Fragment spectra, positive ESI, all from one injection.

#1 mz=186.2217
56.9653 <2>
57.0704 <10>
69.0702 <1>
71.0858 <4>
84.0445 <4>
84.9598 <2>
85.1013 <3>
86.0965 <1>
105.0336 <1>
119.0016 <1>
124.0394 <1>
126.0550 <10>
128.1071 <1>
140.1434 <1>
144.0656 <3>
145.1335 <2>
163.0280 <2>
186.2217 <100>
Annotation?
Composition C12H28N+; not identified further. It comes off at 5.0 min.

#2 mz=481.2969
81.0701 <55> <C6H9+>
95.0856 <50> <C7H11+>
107.0856 <45> <C8H11+>
109.1013 <52> <C8H13+>
121.1012 <38> <C9H13+>
133.1013 <33>
135.1169 <40> <C10H15+>
145.1013 <29> <C11H13+>
147.1169 <37> <C11H15+>
159.1171 <34> <C12H15+>
161.1326 <37> <C12H17+>
201.1639 <30> <C15H21+>
203.1796 <30> <C15H23+>
215.1797 <53> <C16H23+>
365.3206 <43>
383.3313 <100> <C27H43O+ (H2O4S lost)>
401.3420 <65> <C27H45O2+ (SO3 lost)>
463.2873 <47> <C27H43O4S+ (H2O lost)>
Identity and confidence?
Best ion formula, uncertain: C27H45O5S+. It comes off at 5.0 min.

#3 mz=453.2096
81.0701 <15> <C6H9+>
91.0544 <20> <C7H7+>
93.0700 <13> <C7H9+>
105.0700 <19> <C8H9+>
107.0856 <15> <C8H11+>
119.0856 <21> <C9H11+>
121.1012 <13> <C9H13+>
131.0858 <15> <C10H11+>
133.1013 <65>
173.1326 <20> <C13H17+>
191.1433 <18> <C13H19O+>
241.1801 <100> <C14H25O3+>
242.1835 <24>
273.1465 <18> <C15H22NaO3+ (C6H12O6 lost)>
333.1674 <44> <C17H26NaO5+ (C4H8O4 lost)>
333.2045 <13> <C18H30NaO4+ (C3H4O5 lost)>
393.1879 <69> <C19H30NaO7+ (C2H4O2 lost)>
453.2093 <60> <C21H34NaO9+ (precursor)>
Annotation?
Ion C21H34NaO9+, likely [M+Na]+ of C21H34O9; structure open. This scan alone may not settle the call. It comes off at 5.0 min.

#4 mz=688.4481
87.0441 <4> <C4H7O2+>
89.0597 <30> <C4H9O2+>
99.0441 <7> <C5H7O2+>
133.0860 <17>
169.1224 <100> <C10H17O2+>
213.1485 <7> <C12H21O3+>
Best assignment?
Best ion formula, uncertain: C32H66NO14+. It comes off at 5.0 min.

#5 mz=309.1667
81.0700 <6> <C6H9+>
83.0104 <5> <C2H4NaO2+>
95.0856 <7> <C7H11+>
107.0856 <6> <C8H11+>
109.1012 <7> <C8H13+>
121.1012 <6> <C9H13+ (C6H13NaO5 lost)>
123.1171 <6> <C9H15+ (C6H11NaO5 lost)>
125.0961 <8> <C8H13O+ (C7H13NaO4 lost)>
149.1326 <7> <C11H17+ (C4H9NaO5 lost)>
167.1431 <65> <C11H19O+ (C4H7NaO4 lost)>
189.1255 <7> <C11H18NaO+ (C4H8O4 lost)>
249.1461 <72> <C13H22NaO3+ (C2H4O2 lost)>
250.1498 <4>
262.2169 <5>
274.9051 <6>
277.2261 <4>
286.9319 <15>
309.1670 <100> <C15H26NaO5+ (precursor)>
What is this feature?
Best ion formula, uncertain: C15H26NaO5+. This scan alone may not settle the call. It comes off at 5.0 min.

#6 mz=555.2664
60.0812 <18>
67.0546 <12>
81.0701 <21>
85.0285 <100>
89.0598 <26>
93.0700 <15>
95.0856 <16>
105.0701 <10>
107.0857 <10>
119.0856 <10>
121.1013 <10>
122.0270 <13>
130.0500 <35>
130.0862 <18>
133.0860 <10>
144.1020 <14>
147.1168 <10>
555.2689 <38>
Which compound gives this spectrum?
Fragments with one fitting formula: 147.1168 C11H15+, 144.1020 C7H14NO2+, 130.0862 C6H12NO2+, 130.0500 C5H8NO3+, 121.1013 C9H13+, 119.0856 C9H11+, 107.0857 C8H11+, 105.0701 C8H9+, 95.0856 C7H11+, 93.0700 C7H9+, 89.0598 C4H9O2+, 85.0285 C4H5O2+, 81.0701 C6H9+, 67.0546 C5H7+, 60.0812 C3H10N+. Commonly read as 89.0598 (polyethylene glycol unit), 85.0285 (the acylcarnitine marker), though other structures fit. Formula candidates: C25H39N4O10+ (score 0.46, explains 96%). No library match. It comes off at 5.0 min.

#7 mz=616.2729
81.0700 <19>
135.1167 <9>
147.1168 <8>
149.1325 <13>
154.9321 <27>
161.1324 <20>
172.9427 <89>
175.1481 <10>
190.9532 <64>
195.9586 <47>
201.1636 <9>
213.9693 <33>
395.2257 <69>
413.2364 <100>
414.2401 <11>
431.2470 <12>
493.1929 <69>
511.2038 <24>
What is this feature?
Fragments with one fitting formula: 161.1324 C12H17+, 149.1325 C11H17+, 147.1168 C11H15+, 135.1167 C10H15+, 81.0700 C6H9+. No formula scored well. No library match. It comes off at 5.0 min.

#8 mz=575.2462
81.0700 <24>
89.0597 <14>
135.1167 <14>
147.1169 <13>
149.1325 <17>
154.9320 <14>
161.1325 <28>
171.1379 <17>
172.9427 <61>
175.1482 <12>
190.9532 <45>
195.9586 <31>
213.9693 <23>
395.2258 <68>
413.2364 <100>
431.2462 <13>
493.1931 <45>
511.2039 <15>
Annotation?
Fragments with one fitting formula: 171.1379 C10H19O2+, 161.1325 C12H17+, 149.1325 C11H17+, 147.1169 C11H15+, 135.1167 C10H15+, 89.0597 C4H9O2+, 81.0700 C6H9+. No formula scored well. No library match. It comes off at 5.0 min.

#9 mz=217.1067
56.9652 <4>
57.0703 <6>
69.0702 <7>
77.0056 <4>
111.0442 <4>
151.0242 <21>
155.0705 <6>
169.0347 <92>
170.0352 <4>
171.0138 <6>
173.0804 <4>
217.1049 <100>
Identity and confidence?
Fragments with one fitting formula: 155.0705 C8H11O3+, 69.0702 C5H9+, 57.0703 C4H9+. No formula scored well. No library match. It comes off at 5.0 min.

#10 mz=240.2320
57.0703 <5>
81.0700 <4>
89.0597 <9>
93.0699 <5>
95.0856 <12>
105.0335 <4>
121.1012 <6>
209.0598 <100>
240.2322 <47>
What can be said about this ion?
Best ion formula, uncertain: C15H30NO+. May be an in-source fragment. Some main peaks are unassigned, so the spectrum may be mixed. It comes off at 5.0 min.

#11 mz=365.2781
81.0701 <31> <C6H9+>
84.9599 <16>
88.0758 <31> <C4H10NO+>
95.0855 <34> <C7H11+>
109.1013 <19> <C8H13+>
120.0113 <26>
126.0526 <33> <C4H9NNaO2+>
143.1069 <26> <C8H15O2+>
171.1382 <30> <C10H19O2+ (C9H19N2NaO lost)>
240.2319 <28> <C15H30NO+ (C4H8NNaO2 lost)>
241.1798 <63> <C14H25O3+ (C5H13N2Na lost)>
242.1843 <20>
262.2140 <41> <C15H29NNaO+ (C4H9NO2 lost)>
305.1718 <13>
307.2712 <40> <C17H36N2NaO+ (C2H2O2 lost)>
325.0392 <23>
343.0496 <16>
365.2772 <100> <C19H38N2NaO3+ (precursor)>
Which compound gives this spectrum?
Likely Lauramidopropyl betaine, CCCCCCCCCCCC(=O)NCCC[N+](C)(C)CC(=O)[O-] or a close isomer (C19H38N2O3, [M+Na]+). This scan alone may not settle the call. It comes off at 5.0 min.
Candidates for C19H38N2O3 [M+Na]+, with the chance of each: Lauramidopropyl betaine, CCCCCCCCCCCC(=O)NCCC[N+](C)(C)CC(=O)[O-] (0.82) | something else (0.18)

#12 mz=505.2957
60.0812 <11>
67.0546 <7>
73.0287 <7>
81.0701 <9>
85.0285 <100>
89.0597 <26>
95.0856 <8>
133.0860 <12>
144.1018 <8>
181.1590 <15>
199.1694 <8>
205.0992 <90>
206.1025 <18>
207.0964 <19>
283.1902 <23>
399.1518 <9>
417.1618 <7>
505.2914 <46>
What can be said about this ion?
Fragments with one fitting formula: 144.1018 C7H14NO2+, 95.0856 C7H11+, 89.0597 C4H9O2+, 85.0285 C4H5O2+, 81.0701 C6H9+, 73.0287 C3H5O2+, 67.0546 C5H7+, 60.0812 C3H10N+. Commonly read as 89.0597 (polyethylene glycol unit), 85.0285 (the acylcarnitine marker), though other structures fit. No formula scored well. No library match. It comes off at 5.0 min.

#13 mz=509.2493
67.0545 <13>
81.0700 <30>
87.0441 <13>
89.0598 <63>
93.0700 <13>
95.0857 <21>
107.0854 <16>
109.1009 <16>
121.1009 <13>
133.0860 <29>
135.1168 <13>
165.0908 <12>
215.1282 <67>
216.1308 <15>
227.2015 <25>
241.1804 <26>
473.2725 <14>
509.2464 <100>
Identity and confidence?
Formula candidates: C25H37N2O9+ (score 0.53, explains 91%). If C25H37N2O9+: main product ions: 241.1804 C14H25O3+, 227.2015 C14H27O2+, 215.1282 C11H19O4+, 165.0908 C10H13O2+, 135.1168 C10H15+, 121.1009 C9H13+, 109.1009 C8H13+, 107.0854 C8H11+, 95.0857 C7H11+, 93.0700 C7H9+, 89.0598 C4H9O2+, 87.0441 C4H7O2+, 81.0700 C6H9+, 67.0545 C5H7+. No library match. It comes off at 5.0 min.

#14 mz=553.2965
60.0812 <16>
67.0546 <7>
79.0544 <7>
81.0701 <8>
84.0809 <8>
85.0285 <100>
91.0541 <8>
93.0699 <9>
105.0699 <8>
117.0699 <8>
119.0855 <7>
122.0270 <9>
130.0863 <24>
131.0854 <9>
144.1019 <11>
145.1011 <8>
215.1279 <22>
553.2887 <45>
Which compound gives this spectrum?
Fragments with one fitting formula: 145.1011 C11H13+, 144.1019 C7H14NO2+, 131.0854 C10H11+, 130.0863 C6H12NO2+, 119.0855 C9H11+, 117.0699 C9H9+, 105.0699 C8H9+, 93.0699 C7H9+, 91.0541 C7H7+, 85.0285 C4H5O2+, 84.0809 C5H10N+, 81.0701 C6H9+, 79.0544 C6H7+, 67.0546 C5H7+, 60.0812 C3H10N+. Commonly read as 85.0285 (the acylcarnitine marker), though other structures fit. Formula candidates: C24H45N2O12+ (score 0.47, explains 96%). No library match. It comes off at 5.0 min.

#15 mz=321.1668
57.0704 <6> <C4H9+>
81.0700 <11> <C6H9+>
95.0855 <8> <C7H11+>
109.1013 <5> <C8H13+>
121.1010 <5> <C9H13+>
123.1168 <14> <C9H15+ (C7H11NaO5 lost)>
135.1167 <7> <C10H15+ (C6H11NaO5 lost)>
161.1326 <9> <C12H17+ (C4H9NaO5 lost)>
171.1380 <100> <C10H19O2+ (C6H7NaO3 lost)>
172.1420 <4>
179.1428 <6> <C12H19O+ (C4H7NaO4 lost)>
195.0609 <5>
201.1251 <8> <C12H18NaO+ (C4H8O4 lost)>
261.1460 <64> <C14H22NaO3+ (C2H4O2 lost)>
262.1494 <4>
321.1674 <91> <C16H26NaO5+ (precursor)>
Best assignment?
Ion C16H26NaO5+, likely [M+Na]+ of C16H26O5; structure open. It comes off at 5.0 min.

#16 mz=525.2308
81.0700 <10> <C6H9+>
93.0699 <10> <C7H9+>
95.0491 <40> <C6H7O+>
105.0700 <12> <C8H9+>
117.0699 <22> <C9H9+>
119.0855 <19> <C9H11+>
133.1012 <12>
143.0856 <14> <C11H11+>
145.1012 <100> <C11H13+>
161.1325 <18> <C12H17+>
185.1326 <13> <C14H17+>
203.1431 <34> <C14H19O+>
225.1251 <14> <C14H18NaO+>
285.1456 <19> <C16H22NaO3+>
345.1674 <28> <C18H26NaO5+ (C6H12O6 lost)>
405.1884 <46> <C20H30NaO7+ (C4H8O4 lost)>
465.2091 <64> <C22H34NaO9+ (C2H4O2 lost)>
525.2293 <77> <C24H38NaO11+ (precursor)>
Which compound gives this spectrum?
Ion C24H38NaO11+, likely [M+Na]+ of C24H38O11; structure open. It comes off at 5.1 min.

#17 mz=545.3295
73.0287 <1> <C3H5O2+>
81.0701 <3> <C6H9+>
85.0286 <1> <C4H5O2+>
87.0441 <3> <C4H7O2+>
89.0597 <11> <C4H9O2+>
93.0700 <2> <C7H9+>
95.0853 <4> <C7H11+>
107.0856 <2> <C8H11+>
119.0860 <2> <C9H11+>
133.0858 <7>
133.1013 <1>
142.9386 <18>
144.1019 <1>
147.1169 <1> <C11H15+>
162.1132 <2>
177.1123 <2> <C8H17O4+>
331.1738 <2>
545.3309 <100> <C26H50NaO10+ (precursor)>
Best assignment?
Ion C26H50NaO10+, likely [M+Na]+ of C26H50O10; structure open. Another ion of the same compound would help confirm this. It comes off at 5.1 min.

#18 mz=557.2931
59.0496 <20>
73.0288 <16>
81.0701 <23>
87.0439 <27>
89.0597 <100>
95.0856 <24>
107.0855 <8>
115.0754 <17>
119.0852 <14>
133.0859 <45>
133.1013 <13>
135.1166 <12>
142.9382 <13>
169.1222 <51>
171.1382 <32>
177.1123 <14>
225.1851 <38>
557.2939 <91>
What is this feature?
Fragments with one fitting formula: 171.1382 C10H19O2+, 169.1222 C10H17O2+, 135.1166 C10H15+, 119.0852 C9H11+, 115.0754 C6H11O2+, 107.0855 C8H11+, 95.0856 C7H11+, 89.0597 C4H9O2+, 87.0439 C4H7O2+, 81.0701 C6H9+, 73.0288 C3H5O2+, 59.0496 C3H7O+. Commonly read as 89.0597 (polyethylene glycol unit), though other structures fit. Formula candidates: C28H45O11+ (score 0.22, explains 93%); C26H46NaO11+ (score 0.21, explains 93%). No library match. It comes off at 5.1 min.

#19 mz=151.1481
57.0704 <29> <C4H9+ (C7H10 lost)>
67.0546 <10> <C5H7+ (C6H12 lost)>
81.0701 <11> <C6H9+ (C5H10 lost)>
82.0138 <7>
86.9928 <9>
88.0232 <23>
95.0855 <59> <C7H11+ (C4H8 lost)>
100.0243 <38>
105.0033 <22>
107.0855 <14> <C8H11+ (C3H8 lost)>
109.1012 <75> <C8H13+ (C3H6 lost)>
110.0086 <7>
118.0349 <15>
123.1169 <11> <C9H15+ (C2H4 lost)>
128.0192 <78>
129.0204 <8>
146.0298 <13>
151.1482 <100> <C11H19+ (precursor)>
Which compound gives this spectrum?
Composition C11H19+; not identified further. It comes off at 5.1 min.

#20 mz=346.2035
67.0539 <10> <C5H7+>
69.0695 <12> <C5H9+>
81.0700 <23> <C6H9+>
83.0857 <12> <C6H11+>
95.0855 <26> <C7H11+>
109.1012 <24> <C8H13+>
132.0113 <13> <C4H6NO2S+>
133.1012 <12>
146.0600 <26> <C9H8NO+>
147.0549 <29>
165.1639 <37> <C12H21+ (C5H11NO4S lost)>
189.1638 <29> <C14H21+ (C3H11NO4S lost)>
206.0686 <13>
207.1745 <15> <C14H23O+ (C3H9NO3S lost)>
219.0767 <15>
284.2003 <27>
285.1959 <100>
286.1978 <29>
What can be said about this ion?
Best ion formula, uncertain: C17H32NO4S+. This scan alone may not settle the call. It comes off at 5.1 min.

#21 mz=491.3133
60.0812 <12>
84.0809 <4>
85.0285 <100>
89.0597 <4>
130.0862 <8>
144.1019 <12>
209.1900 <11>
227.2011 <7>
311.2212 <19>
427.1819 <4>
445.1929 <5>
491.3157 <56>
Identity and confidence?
Fragments with one fitting formula: 144.1019 C7H14NO2+, 130.0862 C6H12NO2+, 85.0285 C4H5O2+, 60.0812 C3H10N+. Commonly read as 85.0285 (the acylcarnitine marker), though other structures fit. No formula scored well. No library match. It comes off at 5.1 min.

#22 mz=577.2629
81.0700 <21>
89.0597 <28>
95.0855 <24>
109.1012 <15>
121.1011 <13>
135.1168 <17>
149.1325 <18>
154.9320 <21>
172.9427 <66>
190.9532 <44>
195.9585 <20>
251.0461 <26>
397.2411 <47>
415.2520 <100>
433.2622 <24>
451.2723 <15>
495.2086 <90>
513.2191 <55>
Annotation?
Best ion formula, uncertain: C26H37N6O9+. This spectrum alone may not be enough to confirm it. It comes off at 5.2 min.

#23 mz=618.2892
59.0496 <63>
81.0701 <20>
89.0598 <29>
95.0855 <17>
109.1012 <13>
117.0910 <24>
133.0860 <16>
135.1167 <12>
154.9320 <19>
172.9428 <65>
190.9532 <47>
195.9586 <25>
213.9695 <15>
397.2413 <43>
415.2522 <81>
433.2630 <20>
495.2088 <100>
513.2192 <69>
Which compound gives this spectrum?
Fragments with one fitting formula: 135.1167 C10H15+, 117.0910 C6H13O2+, 109.1012 C8H13+, 95.0855 C7H11+, 89.0598 C4H9O2+, 81.0701 C6H9+, 59.0496 C3H7O+. Commonly read as 89.0598 (polyethylene glycol unit), though other structures fit. No formula scored well. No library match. It comes off at 5.2 min.

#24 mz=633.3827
67.0548 <6> <C5H7+>
73.0288 <6> <C3H5O2+>
81.0699 <6> <C6H9+>
87.0440 <22> <C4H7O2+>
89.0598 <65> <C4H9O2+>
93.0699 <11> <C7H9+>
95.0854 <14> <C7H11+>
109.1012 <6> <C8H13+>
113.9637 <29>
119.0855 <5> <C9H11+>
121.1012 <6> <C9H13+>
131.9744 <12>
133.0862 <36>
177.1118 <11> <C8H17O4+>
211.9310 <34>
213.9701 <7>
234.9476 <12>
633.3820 <100> <C30H58NaO12+ (precursor)>
Identity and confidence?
Best ion formula, uncertain: C30H58NaO12+. Another ion of the same compound would help confirm this. It comes off at 5.2 min.

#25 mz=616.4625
57.0340 <6> <C3H5O+>
59.0496 <100> <C3H7O+>
115.0754 <5> <C6H11O2+>
117.0910 <40> <C6H13O2+>
175.1329 <14> <C9H19O3+>
233.1748 <5> <C12H25O4+>
Best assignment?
Likely PPG (10), CC(O)COC(C)COC(C)COC(C)COC(C)COC(C)COC(C)COC(C)COC(C)COC(C)CO (C30H62O11, [M+NH4]+). Class: Organooxygen compounds. It comes off at 5.2 min.
Candidates for C30H62O11 [M+NH4]+, with the chance of each: PPG (10), CC(O)COC(C)COC(C)COC(C)COC(C)COC(C)COC(C)COC(C)COC(C)COC(C)CO (0.81) | CC(O)COC(C)COC(C)COC(C)COC(C)COCC(C)OCC(C)OCC(C)OCC(C)OCC(C)O (0.06) | something else (0.13)

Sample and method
Organism or sample type: Homo sapiens
MS platform: Q Exactive
Study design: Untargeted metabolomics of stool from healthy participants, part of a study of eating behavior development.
Sample metadata: clinical group: healthy; method: C18 RP-UHPLC, Q Exactive, positive mode; extract: ethanol-water (9:1); material: stool
Dataset: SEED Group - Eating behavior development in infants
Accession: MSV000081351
